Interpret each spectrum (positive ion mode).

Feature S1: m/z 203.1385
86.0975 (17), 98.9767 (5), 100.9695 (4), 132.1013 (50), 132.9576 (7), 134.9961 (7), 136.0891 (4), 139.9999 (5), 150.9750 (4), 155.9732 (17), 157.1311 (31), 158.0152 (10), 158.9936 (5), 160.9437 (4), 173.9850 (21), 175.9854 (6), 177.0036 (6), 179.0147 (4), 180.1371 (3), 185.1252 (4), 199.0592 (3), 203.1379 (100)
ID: Ion C9H19N2O3+, likely [M+H]+ of C9H18N2O3; structure open. RT 1.2 min.

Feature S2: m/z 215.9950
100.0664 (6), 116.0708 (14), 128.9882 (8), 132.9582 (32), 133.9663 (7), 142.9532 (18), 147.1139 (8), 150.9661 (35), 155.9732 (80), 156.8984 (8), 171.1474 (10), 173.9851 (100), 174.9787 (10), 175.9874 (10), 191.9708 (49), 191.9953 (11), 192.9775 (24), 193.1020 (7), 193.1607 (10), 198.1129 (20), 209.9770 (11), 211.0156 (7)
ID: Likely inorganic or metal-containing ion. RT 1.2 min.

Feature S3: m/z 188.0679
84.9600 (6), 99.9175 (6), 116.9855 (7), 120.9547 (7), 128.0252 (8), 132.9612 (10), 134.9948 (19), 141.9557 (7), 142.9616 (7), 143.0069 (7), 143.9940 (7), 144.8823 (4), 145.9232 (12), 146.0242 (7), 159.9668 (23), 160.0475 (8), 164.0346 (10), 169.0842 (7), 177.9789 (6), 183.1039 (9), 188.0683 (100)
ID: Best ion formula, uncertain: C6H10N3O4+. A better scan would help confirm this. RT 1.2 min.

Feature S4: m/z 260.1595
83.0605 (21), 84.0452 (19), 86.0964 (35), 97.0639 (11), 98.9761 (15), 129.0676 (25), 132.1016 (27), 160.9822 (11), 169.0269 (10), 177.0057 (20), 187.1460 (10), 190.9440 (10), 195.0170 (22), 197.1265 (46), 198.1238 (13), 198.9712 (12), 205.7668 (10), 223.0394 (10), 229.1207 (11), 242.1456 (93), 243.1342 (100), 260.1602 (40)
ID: Ion C11H22N3O4+, likely [M+H]+ of C11H21N3O4; structure open. Class: Carboxylic acids and derivatives. RT 1.3 min.
Annotated peaks: 260.1602 C11H22N3O4+ (precursor) | 243.1342 C11H19N2O4+ loss of NH3 | 229.1207 C10H17N2O4+ loss of CH5N | 198.1238 C9H16N3O2+ loss of C2H6O2 | 197.1265 C10H17N2O2+ loss of CH5NO2 | 187.1460 C9H19N2O2+ loss of C2H3NO2 | 132.1016 C6H14NO2+ | 97.0639 C6H9O+ | 86.0964 C5H12N+ | 84.0452 C4H6NO+ | 83.0605 C4H7N2+
Structure candidates, most likely first: Gln-Leu, CC(C)CC(NC(=O)C(N)CCC(N)=O)C(=O)O as [M+H]+ (8%) | Pyroglutamylleucine, CC(C)CC(NC(=O)C1CCC(=O)N1)C(=O)O as [M+NH4]+ (7%) | CC(C)CC(NC(=O)CCC(N)C(N)=O)C(=O)O as [M+H]+ (in silico) (5%) | other (80%)

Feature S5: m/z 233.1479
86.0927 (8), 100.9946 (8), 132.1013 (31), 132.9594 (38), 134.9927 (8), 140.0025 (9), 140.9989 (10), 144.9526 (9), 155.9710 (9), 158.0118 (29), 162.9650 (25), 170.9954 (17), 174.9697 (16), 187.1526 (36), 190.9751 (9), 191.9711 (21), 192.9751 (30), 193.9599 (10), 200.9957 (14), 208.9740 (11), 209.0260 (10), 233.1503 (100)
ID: The ion is C10H21N2O4+. A better scan would help confirm this. Some main peaks are unassigned, so the spectrum may be mixed. RT 1.4 min.

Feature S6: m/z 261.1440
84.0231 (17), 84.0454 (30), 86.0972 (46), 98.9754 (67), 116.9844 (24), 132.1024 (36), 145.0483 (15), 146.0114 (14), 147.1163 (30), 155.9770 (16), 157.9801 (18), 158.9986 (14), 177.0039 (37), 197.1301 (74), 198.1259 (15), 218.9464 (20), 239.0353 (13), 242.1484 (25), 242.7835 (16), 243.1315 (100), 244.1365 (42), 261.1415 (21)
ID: Best ion formula, uncertain: C11H21N2O5+. Some main peaks are unassigned, so the spectrum may be mixed. RT 1.4 min.

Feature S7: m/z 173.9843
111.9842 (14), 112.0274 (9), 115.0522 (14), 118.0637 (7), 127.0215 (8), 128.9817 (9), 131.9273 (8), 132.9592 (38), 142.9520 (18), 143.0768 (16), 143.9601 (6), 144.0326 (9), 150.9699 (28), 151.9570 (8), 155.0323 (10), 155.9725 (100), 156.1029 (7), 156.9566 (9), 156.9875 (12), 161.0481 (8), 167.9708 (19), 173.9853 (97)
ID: Best ion formula, uncertain: C5H4NO4S+. A better scan would help confirm this. RT 1.5 min.

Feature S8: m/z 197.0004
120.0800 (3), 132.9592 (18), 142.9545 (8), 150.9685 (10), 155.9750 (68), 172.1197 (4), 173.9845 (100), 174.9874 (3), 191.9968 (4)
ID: Likely inorganic or metal-containing ion. RT 1.6 min.

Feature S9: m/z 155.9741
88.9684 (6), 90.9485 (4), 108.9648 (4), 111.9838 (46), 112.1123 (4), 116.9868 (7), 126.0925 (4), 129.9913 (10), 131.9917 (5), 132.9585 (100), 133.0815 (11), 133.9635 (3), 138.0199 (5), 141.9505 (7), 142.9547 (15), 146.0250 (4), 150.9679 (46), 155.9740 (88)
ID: Likely inorganic or metal-containing ion. RT 1.6 min.

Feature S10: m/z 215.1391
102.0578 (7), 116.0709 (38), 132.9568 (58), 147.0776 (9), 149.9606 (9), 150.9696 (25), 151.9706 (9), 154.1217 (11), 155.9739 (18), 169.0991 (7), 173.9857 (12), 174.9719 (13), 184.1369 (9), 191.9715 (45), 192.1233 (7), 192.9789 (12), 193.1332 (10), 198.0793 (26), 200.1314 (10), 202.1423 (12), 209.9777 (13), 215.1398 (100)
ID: The ion is C10H19N2O3+. A better scan would help confirm this. Some main peaks are unassigned, so the spectrum may be mixed. RT 1.6 min.

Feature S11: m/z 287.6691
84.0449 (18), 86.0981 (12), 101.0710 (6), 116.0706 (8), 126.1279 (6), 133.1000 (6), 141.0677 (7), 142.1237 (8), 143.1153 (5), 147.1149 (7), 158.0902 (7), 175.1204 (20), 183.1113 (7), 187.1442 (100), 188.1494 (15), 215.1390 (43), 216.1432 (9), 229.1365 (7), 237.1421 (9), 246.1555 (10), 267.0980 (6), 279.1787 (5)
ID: Fragments with one fitting formula: 86.0981 C5H12N+, 84.0449 C4H6NO+. Commonly read as 84.0449 (glutamate or glutamine fragment), though other structures fit. RT 1.6 min.

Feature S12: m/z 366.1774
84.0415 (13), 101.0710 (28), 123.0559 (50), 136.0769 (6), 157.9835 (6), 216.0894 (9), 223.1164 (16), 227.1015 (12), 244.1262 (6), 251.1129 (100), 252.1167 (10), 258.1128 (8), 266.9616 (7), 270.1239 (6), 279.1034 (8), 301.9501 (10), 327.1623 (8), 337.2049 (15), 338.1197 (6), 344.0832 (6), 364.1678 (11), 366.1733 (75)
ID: Fragments with one fitting formula: 101.0710 C4H9N2O+. RT 1.6 min.

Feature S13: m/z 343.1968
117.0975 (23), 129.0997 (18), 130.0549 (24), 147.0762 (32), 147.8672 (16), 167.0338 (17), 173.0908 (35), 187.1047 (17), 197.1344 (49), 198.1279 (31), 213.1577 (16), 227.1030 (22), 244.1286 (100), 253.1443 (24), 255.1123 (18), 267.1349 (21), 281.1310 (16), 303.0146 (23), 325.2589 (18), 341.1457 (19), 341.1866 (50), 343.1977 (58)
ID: Best ion formula, uncertain: C15H27N4O5+. A better scan would help confirm this. RT 1.7 min.

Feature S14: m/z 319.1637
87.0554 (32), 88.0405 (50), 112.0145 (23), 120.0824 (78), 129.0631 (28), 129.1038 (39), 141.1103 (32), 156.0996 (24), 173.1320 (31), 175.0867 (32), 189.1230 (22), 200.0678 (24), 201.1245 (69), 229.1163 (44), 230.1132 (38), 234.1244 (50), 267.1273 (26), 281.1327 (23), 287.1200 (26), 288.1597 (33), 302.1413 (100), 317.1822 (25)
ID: Best ion formula, uncertain: C17H23N2O4+. A better scan would help confirm this. RT 1.7 min.
Annotated peaks: 302.1413 C17H20NO4+ loss of NH3 | 229.1163 C10H17N2O4+ loss of C7H6 | 201.1245 C9H17N2O3+ | 189.1230 C8H17N2O3+ | 175.0867 C10H11N2O+ | 173.1320 C13H17+ | 129.1038 C6H13N2O+ | 120.0824 C8H10N+ | 88.0405 C3H6NO2+ | 87.0554 C3H7N2O+

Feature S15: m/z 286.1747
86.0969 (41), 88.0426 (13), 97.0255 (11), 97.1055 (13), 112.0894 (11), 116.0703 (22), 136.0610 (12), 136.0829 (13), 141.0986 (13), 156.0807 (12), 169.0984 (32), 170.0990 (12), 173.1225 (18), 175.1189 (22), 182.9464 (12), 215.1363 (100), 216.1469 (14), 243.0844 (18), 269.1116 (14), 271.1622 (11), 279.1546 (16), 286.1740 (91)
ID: Best ion formula, uncertain: C13H24N3O4+. A better scan would help confirm this. RT 1.7 min.

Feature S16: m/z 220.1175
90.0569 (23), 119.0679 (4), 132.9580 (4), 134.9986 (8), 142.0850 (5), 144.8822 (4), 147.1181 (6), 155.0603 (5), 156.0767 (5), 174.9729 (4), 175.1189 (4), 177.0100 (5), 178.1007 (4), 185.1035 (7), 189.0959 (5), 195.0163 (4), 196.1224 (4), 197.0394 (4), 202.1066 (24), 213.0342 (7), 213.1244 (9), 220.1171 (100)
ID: Ion C9H18NO5+, likely [M+H]+ of C9H17NO5; structure open. RT 1.7 min.

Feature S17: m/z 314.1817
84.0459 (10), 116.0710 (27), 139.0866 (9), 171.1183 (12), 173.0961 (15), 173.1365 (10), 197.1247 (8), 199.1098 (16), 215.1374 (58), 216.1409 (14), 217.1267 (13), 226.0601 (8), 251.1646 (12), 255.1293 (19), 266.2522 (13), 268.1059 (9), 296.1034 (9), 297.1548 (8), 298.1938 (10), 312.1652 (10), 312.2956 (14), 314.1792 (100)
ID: Precursor loses NH3 to 297.1548. Fragments with one fitting formula: 116.0710 C5H10NO2+, 84.0459 C4H6NO+. Commonly read as 84.0459 (glutamate or glutamine fragment), though other structures fit. RT 1.7 min.

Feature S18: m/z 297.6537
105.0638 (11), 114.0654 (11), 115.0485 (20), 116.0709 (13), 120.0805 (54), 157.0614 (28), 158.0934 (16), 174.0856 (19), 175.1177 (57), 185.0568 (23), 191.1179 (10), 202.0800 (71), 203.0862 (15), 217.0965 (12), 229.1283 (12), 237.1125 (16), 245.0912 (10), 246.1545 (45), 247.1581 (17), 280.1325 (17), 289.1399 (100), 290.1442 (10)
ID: No annotation. RT 1.7 min.

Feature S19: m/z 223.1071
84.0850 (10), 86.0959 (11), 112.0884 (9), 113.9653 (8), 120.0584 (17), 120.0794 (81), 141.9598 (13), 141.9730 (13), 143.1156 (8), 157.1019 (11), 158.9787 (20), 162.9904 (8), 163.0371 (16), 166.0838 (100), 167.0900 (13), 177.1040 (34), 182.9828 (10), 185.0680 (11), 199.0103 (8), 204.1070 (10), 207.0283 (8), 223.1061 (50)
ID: The ion is C11H15N2O3+. RT 1.8 min.

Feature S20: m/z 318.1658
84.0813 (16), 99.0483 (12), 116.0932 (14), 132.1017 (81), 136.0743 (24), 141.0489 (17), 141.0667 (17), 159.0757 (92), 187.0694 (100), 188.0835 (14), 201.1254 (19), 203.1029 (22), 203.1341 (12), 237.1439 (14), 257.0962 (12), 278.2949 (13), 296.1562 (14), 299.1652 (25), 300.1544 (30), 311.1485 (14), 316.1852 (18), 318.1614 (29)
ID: Ion C13H24N3O6+, likely [M+H]+ of C13H23N3O6; structure open. A better scan would help confirm this. RT 1.8 min.
Annotated peaks: 300.1544 C13H22N3O5+ loss of H2O | 237.1439 C9H21N2O5+ loss of C4H3NO | 203.1029 C8H15N2O4+ | 187.0694 C7H11N2O4+ | 159.0757 C6H11N2O3+ | 141.0667 C6H9N2O2+ | 141.0489 C2H9N2O5+ | 136.0743 C8H10NO+ | 132.1017 C6H14NO2+ | 84.0813 C5H10N+

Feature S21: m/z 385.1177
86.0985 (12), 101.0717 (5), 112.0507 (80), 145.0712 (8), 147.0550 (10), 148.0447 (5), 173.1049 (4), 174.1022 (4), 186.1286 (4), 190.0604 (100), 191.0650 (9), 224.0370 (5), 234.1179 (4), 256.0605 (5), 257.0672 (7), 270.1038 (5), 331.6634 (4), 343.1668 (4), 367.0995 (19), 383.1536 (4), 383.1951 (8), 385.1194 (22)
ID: Tentatively S-N6-succinyladenosine, O=C(O)CC(Nc1ncnc2c1ncn2C1OC(CO)C(O)C1O)C(=O)O (C14H17N5O8, [M+H]+). The selected precursor is its M+1 isotope peak. RT 1.9 min.

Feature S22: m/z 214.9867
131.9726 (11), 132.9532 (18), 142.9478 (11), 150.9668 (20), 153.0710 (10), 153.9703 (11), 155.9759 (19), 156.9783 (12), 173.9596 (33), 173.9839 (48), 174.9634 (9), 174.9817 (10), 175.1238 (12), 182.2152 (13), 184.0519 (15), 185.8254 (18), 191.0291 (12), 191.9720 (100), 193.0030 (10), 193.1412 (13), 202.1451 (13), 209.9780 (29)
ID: Likely inorganic or metal-containing ion. A better scan would help confirm this. RT 1.9 min.

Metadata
Source: Mus musculus
MS platform: maXis
Material: feces
Strain: C57Bl/6
Antibiotics: none
Treatment: high-fat diet
Genotype: wild type
Health: NASH, obesity, HCC
Time: 11 months
Method: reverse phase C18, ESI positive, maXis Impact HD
Extract: ethanol-water (9:1)
Title: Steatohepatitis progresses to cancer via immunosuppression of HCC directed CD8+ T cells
